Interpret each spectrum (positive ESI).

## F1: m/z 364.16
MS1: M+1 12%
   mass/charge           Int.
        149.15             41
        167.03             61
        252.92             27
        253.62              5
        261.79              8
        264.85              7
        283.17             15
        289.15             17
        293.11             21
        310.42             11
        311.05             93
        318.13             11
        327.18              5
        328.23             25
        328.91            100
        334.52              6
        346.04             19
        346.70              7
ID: Tentative composition C15H26NO9+. This spectrum alone may not be enough to confirm it. It comes off at 870 s. Energy setting: 35.

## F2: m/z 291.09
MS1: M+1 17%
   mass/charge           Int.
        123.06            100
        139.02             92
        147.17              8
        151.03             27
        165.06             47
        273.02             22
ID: Tentative composition C15H15O6+. This spectrum alone may not be enough to confirm it. It comes off at 1451 s. Energy setting: 35.

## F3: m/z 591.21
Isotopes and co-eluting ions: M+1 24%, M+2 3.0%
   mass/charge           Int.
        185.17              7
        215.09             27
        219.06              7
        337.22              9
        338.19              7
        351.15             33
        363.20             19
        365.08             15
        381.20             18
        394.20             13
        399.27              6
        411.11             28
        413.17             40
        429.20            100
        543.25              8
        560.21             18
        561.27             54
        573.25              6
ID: Tentative composition C27H36NaO13+. This spectrum alone may not be enough to confirm it. It comes off at 1786 s. Energy setting: 35.
Possible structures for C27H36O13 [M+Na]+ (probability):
COc1cc(C(=O)C(CO)Oc2c(OC)cc(CCCO)cc2OC)ccc1OC1OC(CO)C(O)C(O)C1O (in silico), p=0.14
none of these, p=0.86

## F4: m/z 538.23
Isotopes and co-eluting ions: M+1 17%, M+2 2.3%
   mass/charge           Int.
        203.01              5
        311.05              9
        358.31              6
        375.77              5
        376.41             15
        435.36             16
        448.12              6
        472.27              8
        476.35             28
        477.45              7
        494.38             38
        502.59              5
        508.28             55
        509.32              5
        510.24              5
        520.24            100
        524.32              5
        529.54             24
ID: Tentative composition C26H36NO11+. This spectrum alone may not be enough to confirm it. It comes off at 1969 s. Energy setting: 35.

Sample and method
Source given for the study: Hevea brasiliensis
MS platform: LTQ-FT (Thermo Fisher Scientific)
This injection: organism: Hevea brasiliensis; tissue: leaf; isolate: KDRI2022_MSR1_SSP002
Title: Hevea brasiliensis leaf metabolite analysis
